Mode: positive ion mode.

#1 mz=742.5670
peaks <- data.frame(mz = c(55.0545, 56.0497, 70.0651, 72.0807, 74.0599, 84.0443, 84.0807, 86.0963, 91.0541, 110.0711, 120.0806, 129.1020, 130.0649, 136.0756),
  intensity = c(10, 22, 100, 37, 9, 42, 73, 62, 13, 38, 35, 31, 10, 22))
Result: By mass alone: 136.0756 C8H10NO+, 130.0649 C9H8N+, 129.1020 C6H13N2O+, 120.0806 C8H10N+, 110.0711 C5H8N3+, 91.0541 C7H7+, 86.0963 C5H12N+, 84.0807 C5H10N+, 84.0443 C4H6NO+, 74.0599 C3H8NO+, 72.0807 C4H10N+, 70.0651 C4H8N+, 56.0497 C3H6N+, 55.0545 C4H7+. Tentative formulas, best first: C39H76N5O8+ (score 0.11, explains 100%). tR 148 s.

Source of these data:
Organism: Mus musculus
MS platform: Q Exactive
This injection: method: C8 reverse phase, positive ESI, Q Exactive Plus, ddMS2; time: 12 days; material: stomach tissue; stomach position: middle; health: Chagas disease (infected)
Dataset: Mice GIMap Stomach Positive
MassIVE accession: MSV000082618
